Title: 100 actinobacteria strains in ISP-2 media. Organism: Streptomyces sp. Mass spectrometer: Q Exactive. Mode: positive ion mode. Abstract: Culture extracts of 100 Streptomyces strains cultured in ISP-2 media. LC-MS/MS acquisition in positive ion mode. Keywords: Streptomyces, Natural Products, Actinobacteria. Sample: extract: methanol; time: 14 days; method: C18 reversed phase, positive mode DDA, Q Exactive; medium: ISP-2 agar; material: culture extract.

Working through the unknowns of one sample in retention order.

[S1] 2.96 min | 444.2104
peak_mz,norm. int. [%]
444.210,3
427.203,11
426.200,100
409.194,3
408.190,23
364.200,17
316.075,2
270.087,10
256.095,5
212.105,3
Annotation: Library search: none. Tentative formulas, best first: C21H31N3NaO6+ (score 0.21, explains 83%). Losses from the precursor: H2O to 426.200, 2 H2O to 408.190.

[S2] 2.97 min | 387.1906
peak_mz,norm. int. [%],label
387.191,37,C21H27N2O5+ (precursor)
274.127,32,
273.123,100,C15H17N2O3+ (C6H10O2 lost)
227.118,37,C14H15N2O+ (C7H12O4 lost)
192.102,19,C11H14NO2+ (C10H13NO3 lost)
190.086,18,C11H12NO2+ (C10H15NO3 lost)
162.091,38,C10H12NO+
149.060,32,C9H9O2+
131.049,40,C9H7O+
120.081,43,
Annotation: Likely formula C21H26N2O5 ([M+H]+, ion C21H27N2O5+).

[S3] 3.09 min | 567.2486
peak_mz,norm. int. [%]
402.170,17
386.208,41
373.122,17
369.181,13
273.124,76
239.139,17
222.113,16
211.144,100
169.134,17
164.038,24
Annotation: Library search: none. Tentative formulas, best first: C34H35N2O6+ (score 0.16, explains 90%). Small ions: 169.134 C9H17N2O+.

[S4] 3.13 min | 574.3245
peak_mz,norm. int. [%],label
328.187,37,C15H26N3O5+
314.171,22,C14H24N3O5+
261.160,64,C15H21N2O2+
247.144,100,C14H19N2O2+
233.165,54,C14H21N2O+
219.149,79,C13H19N2O+
215.103,61,C9H15N2O4+
201.087,81,C8H13N2O4+
129.102,10,C6H13N2O+
120.081,38,
Annotation: Best ion formula, uncertain: C29H44N5O7+.

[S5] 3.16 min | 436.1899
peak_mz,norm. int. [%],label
324.109,10,
323.106,100,C15H19N2O4S+ (C6H11NO lost)
305.096,73,C15H17N2O3S+ (C6H13NO2 lost)
277.101,30,C14H17N2O2S+ (C7H13NO3 lost)
271.108,17,C15H15N2O3+ (C6H15NO2S lost)
266.085,54,C13H16NO3S+ (C8H14N2O2 lost)
259.108,29,C14H15N2O3+ (C7H15NO2S lost)
234.113,24,C13H16NO3+
166.086,20,C9H12NO2+
120.081,24,
Annotation: Best ion formula, uncertain: C21H30N3O5S+.

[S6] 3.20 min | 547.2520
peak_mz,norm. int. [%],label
301.130,14,
244.108,100,C13H14N3O2+
216.113,84,C12H14N3O+
187.087,32,C11H11N2O+
184.072,20,C7H10N3O3+
173.056,13,C6H9N2O4+
159.092,15,C10H11N2+
132.102,51,C6H14NO2+
132.081,47,C9H10N+
130.065,24,C9H8N+
Annotation: Best ion formula, uncertain: C25H35N6O8+. Likely class: Polypeptides.

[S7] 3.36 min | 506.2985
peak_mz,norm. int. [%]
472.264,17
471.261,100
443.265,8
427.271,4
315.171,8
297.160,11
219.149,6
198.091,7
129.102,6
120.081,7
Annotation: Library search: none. No confident formula. Losses from the precursor: H2O + NH3 to 471.261.

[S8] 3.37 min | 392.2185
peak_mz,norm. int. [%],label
374.208,15,C20H28N3O4+ (H2O lost)
291.170,23,C16H23N2O3+ (C4H7NO2 lost)
279.171,35,C15H23N2O3+ (C5H7NO2 lost)
261.160,18,C15H21N2O2+ (C5H9NO3 lost)
260.092,53,C14H14NO4+ (C6H16N2O lost)
233.165,100,C14H21N2O+ (C6H9NO4 lost)
214.086,19,C13H12NO2+ (C7H18N2O3 lost)
166.086,31,C9H12NO2+
126.091,14,C7H12NO+
120.081,73,
Annotation: Best ion formula, uncertain: C20H30N3O5+.
